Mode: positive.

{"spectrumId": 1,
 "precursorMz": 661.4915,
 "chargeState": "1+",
 "data": [[282.2426, 10], [284.2586, 33, "C17H34NO2+"], [310.2741, 9, "C19H36NO2+"], [520.4730, 100, "C33H62NO3+"], [521.4756, 13]]}
Assignment: Ion C35H70N2O7P+, likely [M+H]+ of C35H69N2O7P; structure open. Confidence 0.84. Eluted at 55.5 min.

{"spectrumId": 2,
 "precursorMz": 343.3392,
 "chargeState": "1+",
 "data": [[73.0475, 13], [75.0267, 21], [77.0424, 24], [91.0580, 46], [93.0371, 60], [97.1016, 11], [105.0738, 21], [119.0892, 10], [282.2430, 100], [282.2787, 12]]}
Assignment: Fragments with one fitting formula: 97.1016 C7H13+. Eluted at 55.5 min.

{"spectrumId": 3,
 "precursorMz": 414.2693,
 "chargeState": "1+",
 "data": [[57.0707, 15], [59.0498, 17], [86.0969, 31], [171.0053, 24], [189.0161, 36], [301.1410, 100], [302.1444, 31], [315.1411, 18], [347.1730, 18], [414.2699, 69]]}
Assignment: Fragments with one fitting formula: 86.0969 C5H12N+. Eluted at 55.5 min.

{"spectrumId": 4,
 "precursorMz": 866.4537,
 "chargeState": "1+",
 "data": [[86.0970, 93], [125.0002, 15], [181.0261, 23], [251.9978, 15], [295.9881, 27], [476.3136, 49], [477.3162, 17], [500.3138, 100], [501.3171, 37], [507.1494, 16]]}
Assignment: Fragments with one fitting formula: 86.0970 C5H12N+. Eluted at 55.6 min.

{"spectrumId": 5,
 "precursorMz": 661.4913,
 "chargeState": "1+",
 "data": [[282.2428, 8, "C17H32NO2+"], [284.2583, 32, "C17H34NO2+"], [310.2738, 9], [520.4730, 100, "C33H62NO3+"], [521.4754, 15]]}
Assignment: Ion C35H70N2O7P+, likely [M+H]+ of C35H69N2O7P; structure open. Confidence 0.84. Eluted at 55.6 min.

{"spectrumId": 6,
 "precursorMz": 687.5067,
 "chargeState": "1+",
 "data": [[310.2741, 54, "C19H36NO2+"], [546.4888, 100, "C35H64NO3+"], [547.4887, 18]]}
Assignment: Tentative composition C37H72N2O7P+. Confidence 0.69. Eluted at 55.6 min.

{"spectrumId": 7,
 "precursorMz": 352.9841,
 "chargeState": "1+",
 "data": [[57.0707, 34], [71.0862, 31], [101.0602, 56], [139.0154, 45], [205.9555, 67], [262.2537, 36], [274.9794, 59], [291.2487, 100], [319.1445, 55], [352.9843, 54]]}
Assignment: Fragments with one fitting formula: 101.0602 C5H9O2+, 71.0862 C5H11+. Eluted at 55.6 min.

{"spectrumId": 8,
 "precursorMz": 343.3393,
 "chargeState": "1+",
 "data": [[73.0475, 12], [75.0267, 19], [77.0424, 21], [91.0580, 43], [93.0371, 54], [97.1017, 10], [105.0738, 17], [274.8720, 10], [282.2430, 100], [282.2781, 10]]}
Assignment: Fragments with one fitting formula: 97.1017 C7H13+. Eluted at 55.6 min.

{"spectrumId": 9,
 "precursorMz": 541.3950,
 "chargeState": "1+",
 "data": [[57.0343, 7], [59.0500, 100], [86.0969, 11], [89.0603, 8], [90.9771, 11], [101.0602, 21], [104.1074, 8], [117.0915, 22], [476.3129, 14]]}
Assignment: Fragments with one fitting formula: 117.0915 C6H13O2+, 104.1074 C5H14NO+, 101.0602 C5H9O2+, 89.0603 C4H9O2+, 86.0969 C5H12N+. Eluted at 55.7 min.

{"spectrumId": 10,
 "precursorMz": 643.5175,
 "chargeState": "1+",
 "data": [[57.0707, 13, "C4H9+"], [59.0500, 13, "C3H7O+"], [86.0971, 11, "C5H12N+"], [95.0861, 11, "C7H11+"], [184.0742, 13, "C5H15NO4P+"], [262.2529, 57, "C18H32N+"], [280.2635, 16, "C18H34NO+"], [500.4830, 100, "C34H62NO+"], [501.4875, 14], [518.4934, 22, "C34H64NO2+"]]}
Assignment: [M+H]+ of C36H71N2O5P; a weak lead is CCCCCCCCCC=CCCC=CC(O)C(COP(=O)(O)CCN)NC(=O)CCCCCCCCCCCCCCC or something close to it. Likely class: Sphingolipids. Confidence 0.52. Eluted at 55.7 min.
Possible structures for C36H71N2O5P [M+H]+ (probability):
  CCCCCCCCCC=CCCC=CC(O)C(COP(=O)(O)CCN)NC(=O)CCCCCCCCCCCCCCC, p=0.37
  other, p=0.63

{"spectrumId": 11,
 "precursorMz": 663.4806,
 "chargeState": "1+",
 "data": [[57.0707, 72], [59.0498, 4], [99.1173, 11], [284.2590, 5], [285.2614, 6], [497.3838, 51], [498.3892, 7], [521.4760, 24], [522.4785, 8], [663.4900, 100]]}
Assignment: Fragments with one fitting formula: 99.1173 C7H15+, 59.0498 C3H7O+. Eluted at 55.7 min.

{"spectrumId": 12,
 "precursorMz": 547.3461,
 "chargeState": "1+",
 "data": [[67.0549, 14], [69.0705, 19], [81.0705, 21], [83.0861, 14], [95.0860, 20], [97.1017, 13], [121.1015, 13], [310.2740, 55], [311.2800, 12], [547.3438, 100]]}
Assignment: Fragments with one fitting formula: 121.1015 C9H13+, 97.1017 C7H13+, 95.0860 C7H11+, 83.0861 C6H11+, 81.0705 C6H9+, 69.0705 C5H9+, 67.0549 C5H7+. Eluted at 55.7 min.

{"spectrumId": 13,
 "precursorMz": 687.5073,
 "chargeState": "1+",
 "data": [[310.2741, 50, "C19H36NO2+"], [546.4886, 100, "C35H64NO3+"], [547.4880, 17, "C32H68O4P+"]]}
Assignment: Tentative composition C37H72N2O7P+. Confidence 0.69. Eluted at 55.7 min.

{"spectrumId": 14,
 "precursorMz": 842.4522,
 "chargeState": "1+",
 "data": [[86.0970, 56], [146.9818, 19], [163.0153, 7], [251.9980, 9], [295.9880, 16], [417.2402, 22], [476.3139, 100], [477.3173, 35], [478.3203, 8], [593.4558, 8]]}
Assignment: Fragments with one fitting formula: 86.0970 C5H12N+. Eluted at 55.7 min.

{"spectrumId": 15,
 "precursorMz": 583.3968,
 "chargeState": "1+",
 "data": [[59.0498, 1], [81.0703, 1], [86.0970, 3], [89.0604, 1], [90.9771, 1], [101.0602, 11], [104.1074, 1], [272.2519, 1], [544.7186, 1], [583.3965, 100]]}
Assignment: Fragments with one fitting formula: 104.1074 C5H14NO+, 101.0602 C5H9O2+, 89.0604 C4H9O2+, 86.0970 C5H12N+, 81.0703 C6H9+. Often a marker: 86.0970 (leucine or isoleucine immonium); isomers are possible. Eluted at 55.7 min.

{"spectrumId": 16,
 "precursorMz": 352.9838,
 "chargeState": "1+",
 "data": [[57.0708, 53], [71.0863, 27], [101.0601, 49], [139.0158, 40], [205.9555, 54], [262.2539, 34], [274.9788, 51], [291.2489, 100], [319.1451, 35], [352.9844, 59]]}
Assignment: Fragments with one fitting formula: 101.0601 C5H9O2+. Eluted at 55.7 min.

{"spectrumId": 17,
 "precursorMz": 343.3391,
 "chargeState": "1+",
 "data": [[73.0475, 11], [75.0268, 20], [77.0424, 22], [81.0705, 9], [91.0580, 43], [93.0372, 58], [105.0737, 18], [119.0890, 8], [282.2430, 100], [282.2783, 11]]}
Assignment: Fragments with one fitting formula: 81.0705 C6H9+. Eluted at 55.7 min.

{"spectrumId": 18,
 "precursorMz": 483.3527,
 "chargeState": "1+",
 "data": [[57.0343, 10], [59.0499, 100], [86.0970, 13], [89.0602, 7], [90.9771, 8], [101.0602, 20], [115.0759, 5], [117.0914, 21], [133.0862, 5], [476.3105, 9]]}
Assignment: Fragments with one fitting formula: 117.0914 C6H13O2+, 101.0602 C5H9O2+, 89.0602 C4H9O2+, 86.0970 C5H12N+. Eluted at 55.7 min.

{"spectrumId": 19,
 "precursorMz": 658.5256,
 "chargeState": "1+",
 "data": [[57.0707, 100, "C4H9+"], [59.0500, 28, "C3H7O+"], [89.0603, 5], [99.1174, 9, "C7H15+"], [101.0603, 18, "C5H9O2+"], [184.0740, 6], [268.2641, 9, "C17H34NO+"], [497.3832, 26]]}
Assignment: Tentative composition C37H72NO8+. Confidence 0.51. Eluted at 55.7 min.

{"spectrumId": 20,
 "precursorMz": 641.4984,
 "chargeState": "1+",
 "data": [[57.0707, 100, "C4H9+"], [59.0499, 12, "C3H7O+"], [86.0969, 9], [90.9770, 8], [99.1173, 8, "C7H15+"], [101.0601, 25, "C5H9O2+"], [184.0741, 9], [497.3843, 9, "C29H53O6+"]]}
Assignment: [M+H]+ of C37H68O8; a weak lead is CCCCC(CC)C(=O)OCC(COC(=O)C(CC)CCCC)(COC(=O)C(CC)CCCC)COC(=O)C(CC)CCCC or something close to it. Confidence 0.50. Eluted at 55.8 min.
Possible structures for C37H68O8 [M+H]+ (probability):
  CCCCC(CC)C(=O)OCC(COC(=O)C(CC)CCCC)(COC(=O)C(CC)CCCC)COC(=O)C(CC)CCCC, p=0.39
  CCCC(CCC)C(=O)OCC(COC(=O)C(CCC)CCC)(COC(=O)C(CCC)CCC)COC(=O)C(CCC)CCC, p=0.05
  [3-octanoyloxy-2,2-bis(octanoyloxymethyl)propyl] octanoate, CCCCCCCC(=O)OCC(COC(=O)CCCCCCC)(COC(=O)CCCCCCC)COC(=O)CCCCCCC, p=0.05
  other, p=0.51

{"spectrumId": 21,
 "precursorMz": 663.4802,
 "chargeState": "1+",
 "data": [[57.0707, 79, "C4H9+"], [99.1173, 9, "C7H15+"], [284.2593, 3], [285.2629, 3], [497.3842, 51], [498.3861, 9], [521.4758, 12], [522.4792, 5], [663.4860, 100, "C37H68NaO8+ precursor"]]}
Assignment: Tentative composition C37H68NaO8+. Confidence 0.61. Eluted at 55.8 min.
Possible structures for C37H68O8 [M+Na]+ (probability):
  CCCCC(CC)C(=O)OCC(COC(=O)C(CC)CCCC)(COC(=O)C(CC)CCCC)COC(=O)C(CC)CCCC, p=0.39
  [3-octanoyloxy-2,2-bis(octanoyloxymethyl)propyl] octanoate, CCCCCCCC(=O)OCC(COC(=O)CCCCCCC)(COC(=O)CCCCCCC)COC(=O)CCCCCCC, p=0.07
  other, p=0.54

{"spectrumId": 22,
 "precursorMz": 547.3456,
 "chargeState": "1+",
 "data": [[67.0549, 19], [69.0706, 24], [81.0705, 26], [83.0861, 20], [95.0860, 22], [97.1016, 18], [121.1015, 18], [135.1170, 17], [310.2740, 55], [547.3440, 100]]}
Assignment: Fragments with one fitting formula: 135.1170 C10H15+, 121.1015 C9H13+, 97.1016 C7H13+, 95.0860 C7H11+, 83.0861 C6H11+, 81.0705 C6H9+, 69.0706 C5H9+. Eluted at 55.8 min.

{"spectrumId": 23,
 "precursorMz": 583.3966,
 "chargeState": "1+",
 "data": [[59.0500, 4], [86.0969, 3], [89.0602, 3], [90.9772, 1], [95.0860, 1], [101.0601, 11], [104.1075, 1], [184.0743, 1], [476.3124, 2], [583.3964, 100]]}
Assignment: Fragments with one fitting formula: 104.1075 C5H14NO+, 101.0601 C5H9O2+, 95.0860 C7H11+, 89.0602 C4H9O2+, 86.0969 C5H12N+. Often a marker: 89.0602 (polyethylene glycol unit); isomers are possible. Eluted at 55.8 min.

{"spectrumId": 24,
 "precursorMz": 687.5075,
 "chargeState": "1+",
 "data": [[310.2739, 53], [546.4886, 100, "C35H64NO3+"], [547.4879, 16, "C32H68O4P+"]]}
Assignment: Tentative composition C37H72N2O7P+. Confidence 0.69. Eluted at 55.8 min.

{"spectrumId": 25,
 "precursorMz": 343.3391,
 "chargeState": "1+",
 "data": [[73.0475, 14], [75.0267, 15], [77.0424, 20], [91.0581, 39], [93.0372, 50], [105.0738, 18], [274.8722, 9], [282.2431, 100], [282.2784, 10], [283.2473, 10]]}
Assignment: Unknown. Eluted at 55.8 min.

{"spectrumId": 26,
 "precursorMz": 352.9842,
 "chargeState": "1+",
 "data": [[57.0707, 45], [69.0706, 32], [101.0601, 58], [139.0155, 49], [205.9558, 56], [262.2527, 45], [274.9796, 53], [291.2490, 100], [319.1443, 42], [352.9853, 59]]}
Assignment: Fragments with one fitting formula: 101.0601 C5H9O2+. Eluted at 55.8 min.

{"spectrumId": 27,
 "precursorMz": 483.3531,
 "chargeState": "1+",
 "data": [[57.0343, 8, "C3H5O+"], [59.0500, 100, "C3H7O+"], [86.0970, 10], [89.0604, 8, "C4H9O2+"], [90.9774, 7], [101.0602, 18, "C5H9O2+"], [115.0756, 5, "C6H11O2+"], [117.0913, 20, "C6H13O2+"], [133.0862, 5, "C6H13O3+"], [476.3139, 10]]}
Assignment: Likely PPG (8), CC(O)COC(C)COC(C)COC(C)COC(C)COC(C)COC(C)COC(C)CO or a close isomer (C24H50O9, [M+H]+). Likely class: Organooxygen compounds. Confidence 0.85. Eluted at 55.8 min.
Possible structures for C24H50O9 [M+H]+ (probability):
  PPG (8), CC(O)COC(C)COC(C)COC(C)COC(C)COC(C)COC(C)COC(C)CO, p=0.13
  CC(O)COC(C)COC(C)COC(C)COCC(C)OCC(C)OCC(C)OCC(C)O, p=0.08
  other, p=0.79

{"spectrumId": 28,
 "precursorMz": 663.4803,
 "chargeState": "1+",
 "data": [[57.0707, 70, "C4H9+"], [99.1174, 9, "C7H15+"], [284.2585, 3], [497.3842, 51], [498.3892, 7], [521.4747, 10], [522.4768, 4], [663.4848, 100, "C37H68NaO8+ precursor"]]}
Assignment: Ion C37H68NaO8+, likely [M+Na]+ of C37H68O8; structure open. Confidence 0.73. Eluted at 55.9 min.
Possible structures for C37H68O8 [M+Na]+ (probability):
  CCCCC(CC)C(=O)OCC(COC(=O)C(CC)CCCC)(COC(=O)C(CC)CCCC)COC(=O)C(CC)CCCC, p=0.44
  [3-octanoyloxy-2,2-bis(octanoyloxymethyl)propyl] octanoate, CCCCCCCC(=O)OCC(COC(=O)CCCCCCC)(COC(=O)CCCCCCC)COC(=O)CCCCCCC, p=0.05
  CCCC(CCC)C(=O)OCC(COC(=O)C(CCC)CCC)(COC(=O)C(CCC)CCC)COC(=O)C(CCC)CCC, p=0.04
  other, p=0.47

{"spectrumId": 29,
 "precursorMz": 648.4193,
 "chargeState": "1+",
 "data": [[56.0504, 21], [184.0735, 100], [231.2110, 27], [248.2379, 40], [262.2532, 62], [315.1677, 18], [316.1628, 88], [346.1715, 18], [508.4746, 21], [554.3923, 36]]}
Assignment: Unknown. Eluted at 55.9 min.

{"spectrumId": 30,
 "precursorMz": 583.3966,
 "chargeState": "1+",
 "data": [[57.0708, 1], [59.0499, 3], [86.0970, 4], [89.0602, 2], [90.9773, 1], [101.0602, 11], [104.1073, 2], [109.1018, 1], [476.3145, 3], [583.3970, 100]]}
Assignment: Fragments with one fitting formula: 109.1018 C8H13+, 104.1073 C5H14NO+, 101.0602 C5H9O2+, 89.0602 C4H9O2+, 86.0970 C5H12N+. Often a marker: 104.1073 (choline), 89.0602 (polyethylene glycol unit); isomers are possible. Eluted at 55.9 min.

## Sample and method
Source: Bathymodiolus brooksi
Instrument: Q Exactive
Preparation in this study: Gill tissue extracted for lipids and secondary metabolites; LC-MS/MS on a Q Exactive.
Run details: material: gill tissue
Study: Bathymodiolus comp
